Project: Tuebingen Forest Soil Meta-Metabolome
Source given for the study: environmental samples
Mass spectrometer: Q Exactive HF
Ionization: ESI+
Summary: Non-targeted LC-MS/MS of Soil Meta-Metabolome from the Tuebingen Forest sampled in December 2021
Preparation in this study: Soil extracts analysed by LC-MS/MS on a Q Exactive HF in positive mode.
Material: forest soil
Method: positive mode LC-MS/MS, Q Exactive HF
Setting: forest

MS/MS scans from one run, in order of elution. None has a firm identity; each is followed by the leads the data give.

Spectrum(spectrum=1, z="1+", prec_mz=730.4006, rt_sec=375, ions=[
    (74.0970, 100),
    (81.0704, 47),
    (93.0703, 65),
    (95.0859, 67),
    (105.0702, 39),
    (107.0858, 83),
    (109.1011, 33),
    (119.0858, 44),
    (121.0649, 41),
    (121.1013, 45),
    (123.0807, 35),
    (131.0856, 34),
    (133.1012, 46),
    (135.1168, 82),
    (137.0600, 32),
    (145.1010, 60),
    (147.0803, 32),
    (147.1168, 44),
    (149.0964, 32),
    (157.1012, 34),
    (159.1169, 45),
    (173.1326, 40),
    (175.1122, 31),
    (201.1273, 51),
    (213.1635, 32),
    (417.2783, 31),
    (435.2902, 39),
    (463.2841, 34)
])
Peaks explained: 201.1273 C14H17O+, 107.0858 C8H11+, 95.0859 C7H11+, 93.0703 C7H9+. Best ion formula, uncertain: C36H60NO14+. Estimated probability 0.65.

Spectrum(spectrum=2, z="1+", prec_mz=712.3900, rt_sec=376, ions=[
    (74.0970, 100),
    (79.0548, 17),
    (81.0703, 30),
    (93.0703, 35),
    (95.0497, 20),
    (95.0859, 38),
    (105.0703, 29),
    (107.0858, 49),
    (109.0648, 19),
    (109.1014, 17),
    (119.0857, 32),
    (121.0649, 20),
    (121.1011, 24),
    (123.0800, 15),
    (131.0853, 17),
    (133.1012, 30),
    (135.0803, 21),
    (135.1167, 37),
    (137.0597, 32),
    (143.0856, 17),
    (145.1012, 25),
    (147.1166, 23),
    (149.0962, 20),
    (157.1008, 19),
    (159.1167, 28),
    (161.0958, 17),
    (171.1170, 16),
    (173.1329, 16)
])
Peaks explained: 107.0858 C8H11+, 95.0859 C7H11+, 93.0703 C7H9+. Best ion formula, uncertain: C36H58NO13+. Estimated probability 0.79.

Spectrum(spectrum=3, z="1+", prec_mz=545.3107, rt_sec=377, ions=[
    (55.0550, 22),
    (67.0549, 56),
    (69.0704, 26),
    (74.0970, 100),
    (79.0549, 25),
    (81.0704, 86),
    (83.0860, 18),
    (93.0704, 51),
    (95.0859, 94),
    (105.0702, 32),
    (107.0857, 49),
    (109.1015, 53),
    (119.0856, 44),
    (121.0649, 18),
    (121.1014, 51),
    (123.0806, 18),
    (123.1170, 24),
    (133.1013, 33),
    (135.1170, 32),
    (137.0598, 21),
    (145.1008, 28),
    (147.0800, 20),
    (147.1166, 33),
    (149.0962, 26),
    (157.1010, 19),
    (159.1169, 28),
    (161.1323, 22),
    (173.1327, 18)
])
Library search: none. Formula: undetermined. Small ions: 109.1015 C8H13+, 95.0859 C7H11+, 81.0704 C6H9+.

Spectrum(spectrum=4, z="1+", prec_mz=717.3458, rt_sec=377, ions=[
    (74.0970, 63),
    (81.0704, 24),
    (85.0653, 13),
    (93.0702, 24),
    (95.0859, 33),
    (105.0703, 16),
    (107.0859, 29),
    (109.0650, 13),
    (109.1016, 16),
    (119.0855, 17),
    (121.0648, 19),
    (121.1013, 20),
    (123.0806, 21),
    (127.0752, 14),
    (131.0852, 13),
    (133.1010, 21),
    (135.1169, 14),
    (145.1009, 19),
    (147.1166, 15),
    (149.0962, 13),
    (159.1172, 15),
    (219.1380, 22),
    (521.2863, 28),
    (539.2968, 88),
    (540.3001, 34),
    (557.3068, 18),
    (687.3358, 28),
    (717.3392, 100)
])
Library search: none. Formula: undetermined. Losses from the precursor: CH2O to 687.3358. Small ions: 107.0859 C8H11+, 95.0859 C7H11+, 81.0704 C6H9+.

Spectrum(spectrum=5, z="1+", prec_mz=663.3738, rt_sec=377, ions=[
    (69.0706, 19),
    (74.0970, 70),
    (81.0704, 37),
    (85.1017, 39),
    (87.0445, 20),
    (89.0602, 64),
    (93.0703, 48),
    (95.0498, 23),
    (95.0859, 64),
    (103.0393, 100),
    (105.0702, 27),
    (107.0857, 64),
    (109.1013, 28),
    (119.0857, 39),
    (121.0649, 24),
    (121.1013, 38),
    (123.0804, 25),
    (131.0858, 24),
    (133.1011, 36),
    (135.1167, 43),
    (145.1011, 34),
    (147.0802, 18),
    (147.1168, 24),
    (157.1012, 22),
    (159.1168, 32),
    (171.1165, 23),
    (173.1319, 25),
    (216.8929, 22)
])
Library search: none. Formula: undetermined. Small ions: 103.0393 C4H7O3+, 95.0859 C7H11+, 89.0602 C4H9O2+.

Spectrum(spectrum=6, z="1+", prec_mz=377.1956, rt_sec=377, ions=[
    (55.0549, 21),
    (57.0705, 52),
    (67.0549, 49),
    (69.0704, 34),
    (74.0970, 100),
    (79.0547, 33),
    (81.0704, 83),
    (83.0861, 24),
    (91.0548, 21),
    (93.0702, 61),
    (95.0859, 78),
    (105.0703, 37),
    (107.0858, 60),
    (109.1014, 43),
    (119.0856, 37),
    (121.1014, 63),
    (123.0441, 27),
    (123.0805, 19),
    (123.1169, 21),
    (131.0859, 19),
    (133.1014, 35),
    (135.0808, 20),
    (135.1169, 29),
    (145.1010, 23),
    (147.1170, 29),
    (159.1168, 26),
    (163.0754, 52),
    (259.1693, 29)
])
Fragment formulas: 107.0858 C8H11+, 95.0859 C7H11+, 93.0702 C7H9+, 81.0704 C6H9+. Best ion formula, uncertain: C21H29O6+. Estimated probability 0.65.

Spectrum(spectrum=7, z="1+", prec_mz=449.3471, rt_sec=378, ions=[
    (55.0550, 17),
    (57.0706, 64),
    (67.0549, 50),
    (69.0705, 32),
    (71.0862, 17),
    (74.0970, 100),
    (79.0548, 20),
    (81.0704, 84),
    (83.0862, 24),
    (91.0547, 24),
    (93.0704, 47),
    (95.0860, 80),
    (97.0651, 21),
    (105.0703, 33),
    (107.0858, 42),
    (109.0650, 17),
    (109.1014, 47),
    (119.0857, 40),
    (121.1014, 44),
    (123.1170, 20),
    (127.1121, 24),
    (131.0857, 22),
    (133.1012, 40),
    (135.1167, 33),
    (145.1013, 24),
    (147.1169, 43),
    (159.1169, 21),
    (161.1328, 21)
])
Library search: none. Formula: undetermined. Small ions: 95.0860 C7H11+, 93.0704 C7H9+, 81.0704 C6H9+.

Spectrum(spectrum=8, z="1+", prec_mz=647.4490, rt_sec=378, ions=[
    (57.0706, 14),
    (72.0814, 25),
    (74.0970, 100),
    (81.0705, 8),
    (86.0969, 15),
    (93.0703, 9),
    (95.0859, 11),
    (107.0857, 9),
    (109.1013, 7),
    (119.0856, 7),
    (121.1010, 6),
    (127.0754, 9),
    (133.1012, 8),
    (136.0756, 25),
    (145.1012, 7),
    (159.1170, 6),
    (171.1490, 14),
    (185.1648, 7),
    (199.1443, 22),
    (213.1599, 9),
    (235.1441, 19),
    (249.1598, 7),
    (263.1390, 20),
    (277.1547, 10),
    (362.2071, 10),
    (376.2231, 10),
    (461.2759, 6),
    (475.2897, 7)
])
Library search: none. Formula: undetermined. Small ions: 171.1490 C9H19N2O+, 136.0756 C8H10NO+, 86.0969 C5H12N+.

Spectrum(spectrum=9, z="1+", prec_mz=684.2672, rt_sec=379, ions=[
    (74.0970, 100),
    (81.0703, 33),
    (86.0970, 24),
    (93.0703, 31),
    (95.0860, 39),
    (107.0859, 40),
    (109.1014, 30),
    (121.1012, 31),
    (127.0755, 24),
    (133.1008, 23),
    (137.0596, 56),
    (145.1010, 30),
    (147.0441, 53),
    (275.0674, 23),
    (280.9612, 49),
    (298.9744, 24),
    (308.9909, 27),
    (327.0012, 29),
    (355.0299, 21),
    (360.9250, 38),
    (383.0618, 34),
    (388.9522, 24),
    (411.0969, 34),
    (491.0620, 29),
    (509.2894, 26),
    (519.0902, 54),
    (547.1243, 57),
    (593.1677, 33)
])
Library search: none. Formula: undetermined. Small ions: 107.0859 C8H11+, 95.0860 C7H11+, 81.0703 C6H9+.

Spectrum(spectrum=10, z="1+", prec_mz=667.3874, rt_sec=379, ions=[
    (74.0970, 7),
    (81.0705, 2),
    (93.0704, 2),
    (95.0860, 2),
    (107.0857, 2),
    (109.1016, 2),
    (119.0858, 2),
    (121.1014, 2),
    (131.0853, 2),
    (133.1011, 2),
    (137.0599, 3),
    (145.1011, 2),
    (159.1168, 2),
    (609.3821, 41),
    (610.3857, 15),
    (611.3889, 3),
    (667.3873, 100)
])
C30H60NaO14+; most likely C30H60O14 as [M+Na]+. No structure assigned. Class: Carboxylic acids and derivatives. This ion alone may not settle the call. Estimated probability 0.85.

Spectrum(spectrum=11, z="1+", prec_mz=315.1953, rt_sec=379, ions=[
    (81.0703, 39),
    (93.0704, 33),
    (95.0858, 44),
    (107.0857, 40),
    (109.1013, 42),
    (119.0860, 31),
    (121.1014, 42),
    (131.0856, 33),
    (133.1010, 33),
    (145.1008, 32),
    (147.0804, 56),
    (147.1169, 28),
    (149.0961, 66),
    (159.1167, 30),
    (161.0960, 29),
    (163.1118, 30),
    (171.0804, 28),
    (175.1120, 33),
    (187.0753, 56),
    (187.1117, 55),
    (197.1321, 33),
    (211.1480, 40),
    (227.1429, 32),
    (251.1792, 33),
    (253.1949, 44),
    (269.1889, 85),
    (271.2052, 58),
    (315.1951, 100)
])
Main product ions: 271.2052 C19H27O+, 187.0753 C12H11O2+, 149.0961 C10H13O+, 147.0804 C10H11O+. Composition C20H27O3+; not identified further. Estimated probability 0.99.
Chance of each structure for C20H26O3 [M+H]+: 0.06 CC(C)c1ccc2c(c1)C(=O)CC1C(C)(C(=O)O)CCCC21C | 0.04 12-Oxograndiflorenic acid, C=C1CC23CCC4C(C)(C(=O)O)CCCC4(C)C2=CC(=O)C1C3 | 0.90 other

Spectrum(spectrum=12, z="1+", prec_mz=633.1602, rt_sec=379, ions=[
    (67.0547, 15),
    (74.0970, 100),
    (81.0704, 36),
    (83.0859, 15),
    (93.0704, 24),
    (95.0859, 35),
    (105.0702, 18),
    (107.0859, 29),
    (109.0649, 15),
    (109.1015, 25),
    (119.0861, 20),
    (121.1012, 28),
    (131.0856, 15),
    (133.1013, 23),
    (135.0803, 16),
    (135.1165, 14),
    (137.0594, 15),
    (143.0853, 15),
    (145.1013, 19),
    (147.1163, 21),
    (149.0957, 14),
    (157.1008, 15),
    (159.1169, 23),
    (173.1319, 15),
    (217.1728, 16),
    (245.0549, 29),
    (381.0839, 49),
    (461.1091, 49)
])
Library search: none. Formula: undetermined. Small ions: 109.1015 C8H13+, 107.0859 C8H11+, 95.0859 C7H11+.

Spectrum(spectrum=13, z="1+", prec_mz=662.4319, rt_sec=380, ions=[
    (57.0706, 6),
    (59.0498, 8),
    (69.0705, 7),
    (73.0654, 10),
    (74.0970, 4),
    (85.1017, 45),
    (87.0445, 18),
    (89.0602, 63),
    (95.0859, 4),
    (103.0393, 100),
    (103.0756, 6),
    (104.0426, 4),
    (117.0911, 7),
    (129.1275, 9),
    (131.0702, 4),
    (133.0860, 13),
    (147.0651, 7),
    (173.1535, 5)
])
Best ion formula, uncertain: C30H64NO14+. The call may need more than this one scan. Estimated probability 0.64.
Chance of each structure for C30H60O14 [M+NH4]+: 0.10 C=CCOCCOCCOCCOCCOCCOCCOCCOCCOCCOCCOCCOCCOCCOC | 0.90 other

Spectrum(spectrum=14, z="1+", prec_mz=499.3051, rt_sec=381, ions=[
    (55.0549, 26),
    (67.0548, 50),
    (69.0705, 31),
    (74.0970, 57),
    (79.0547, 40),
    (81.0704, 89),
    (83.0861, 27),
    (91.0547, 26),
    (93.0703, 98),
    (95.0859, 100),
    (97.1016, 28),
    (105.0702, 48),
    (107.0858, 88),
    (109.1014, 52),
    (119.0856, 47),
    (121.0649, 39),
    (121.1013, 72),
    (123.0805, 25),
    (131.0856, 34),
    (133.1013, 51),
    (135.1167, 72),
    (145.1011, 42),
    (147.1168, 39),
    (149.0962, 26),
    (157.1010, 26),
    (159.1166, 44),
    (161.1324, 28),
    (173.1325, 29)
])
Peaks explained: 95.0859 C7H11+, 93.0703 C7H9+, 81.0704 C6H9+. Best ion formula, uncertain: C30H43O6+. Estimated probability 0.82.

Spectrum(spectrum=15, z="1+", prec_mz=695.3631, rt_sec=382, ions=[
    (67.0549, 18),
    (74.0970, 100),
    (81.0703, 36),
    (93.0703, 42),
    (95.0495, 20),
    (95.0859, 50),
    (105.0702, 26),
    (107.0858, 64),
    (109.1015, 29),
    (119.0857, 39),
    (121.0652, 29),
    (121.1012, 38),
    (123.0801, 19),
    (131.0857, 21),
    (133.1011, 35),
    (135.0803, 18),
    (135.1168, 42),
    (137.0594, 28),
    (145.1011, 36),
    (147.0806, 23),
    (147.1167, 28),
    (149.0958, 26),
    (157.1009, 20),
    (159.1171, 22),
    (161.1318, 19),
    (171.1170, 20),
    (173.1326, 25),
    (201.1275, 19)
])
Peaks explained: 119.0857 C9H11+, 107.0858 C8H11+, 95.0859 C7H11+, 93.0703 C7H9+. Best ion formula, uncertain: C36H55O13+. Estimated probability 0.69.

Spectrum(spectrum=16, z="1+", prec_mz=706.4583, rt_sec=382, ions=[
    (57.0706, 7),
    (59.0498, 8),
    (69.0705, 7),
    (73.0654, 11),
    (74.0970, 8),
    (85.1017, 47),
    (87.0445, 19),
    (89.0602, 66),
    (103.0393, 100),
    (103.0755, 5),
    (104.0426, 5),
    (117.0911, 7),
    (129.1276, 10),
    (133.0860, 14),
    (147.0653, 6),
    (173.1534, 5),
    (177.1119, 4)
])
Fragments: 103.0393 C4H7O3+, 89.0602 C4H9O2+. Tentatively CCCCCCOCCOCCOCCOCCOCCOCCOCCOCCOCCOCCOCCOCCOCC(=O)O or a related isomer (C32H64O15, [M+NH4]+). Class: Carboxylic acids and derivatives. Estimated probability 0.50.
Chance of each structure for C32H64O15 [M+NH4]+: 0.42 CCCCCCOCCOCCOCCOCCOCCOCCOCCOCCOCCOCCOCCOCCOCC(=O)O | 0.58 other

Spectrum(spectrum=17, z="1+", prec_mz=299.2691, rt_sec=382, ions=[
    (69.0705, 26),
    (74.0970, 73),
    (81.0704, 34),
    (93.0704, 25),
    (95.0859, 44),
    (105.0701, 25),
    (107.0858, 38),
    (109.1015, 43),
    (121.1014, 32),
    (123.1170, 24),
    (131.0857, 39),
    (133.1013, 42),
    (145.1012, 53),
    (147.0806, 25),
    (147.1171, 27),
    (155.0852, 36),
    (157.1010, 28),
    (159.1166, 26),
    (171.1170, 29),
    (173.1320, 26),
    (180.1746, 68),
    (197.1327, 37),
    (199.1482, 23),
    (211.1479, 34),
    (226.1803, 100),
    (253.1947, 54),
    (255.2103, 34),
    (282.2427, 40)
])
Best ion formula, uncertain: C17H35N2O2+. The call may need more than this one scan. Estimated probability 0.59.
Chance of each structure for C17H34N2O2 [M+H]+: 0.15 N-carbamoylhexadecanamide, CCCCCCCCCCCCCCCC(=O)NC(N)=O | 0.85 other

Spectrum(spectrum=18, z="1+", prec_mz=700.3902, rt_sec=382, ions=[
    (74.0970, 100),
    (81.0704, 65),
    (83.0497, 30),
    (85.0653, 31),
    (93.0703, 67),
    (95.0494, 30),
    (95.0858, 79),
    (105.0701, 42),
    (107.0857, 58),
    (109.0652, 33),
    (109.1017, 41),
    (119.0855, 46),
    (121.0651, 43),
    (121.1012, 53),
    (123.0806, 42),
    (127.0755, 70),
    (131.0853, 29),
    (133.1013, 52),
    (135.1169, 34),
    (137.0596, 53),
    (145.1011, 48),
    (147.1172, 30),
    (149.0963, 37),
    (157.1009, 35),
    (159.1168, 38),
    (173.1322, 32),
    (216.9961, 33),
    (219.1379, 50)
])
Fragment formulas: 127.0755 C7H11O2+, 95.0858 C7H11+. Best ion formula, uncertain: C35H58NO13+. Estimated probability 0.65.

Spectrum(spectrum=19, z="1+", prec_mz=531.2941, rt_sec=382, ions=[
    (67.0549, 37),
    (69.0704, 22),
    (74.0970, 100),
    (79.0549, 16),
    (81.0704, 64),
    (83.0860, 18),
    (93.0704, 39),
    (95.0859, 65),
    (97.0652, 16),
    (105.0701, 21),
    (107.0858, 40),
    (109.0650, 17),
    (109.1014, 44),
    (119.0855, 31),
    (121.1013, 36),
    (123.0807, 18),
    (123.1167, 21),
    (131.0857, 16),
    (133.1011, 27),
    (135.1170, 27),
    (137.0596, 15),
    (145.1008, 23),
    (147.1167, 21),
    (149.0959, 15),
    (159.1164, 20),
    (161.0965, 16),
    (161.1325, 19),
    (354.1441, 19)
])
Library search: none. Formula: undetermined. Small ions: 109.1014 C8H13+, 107.0858 C8H11+, 95.0859 C7H11+.
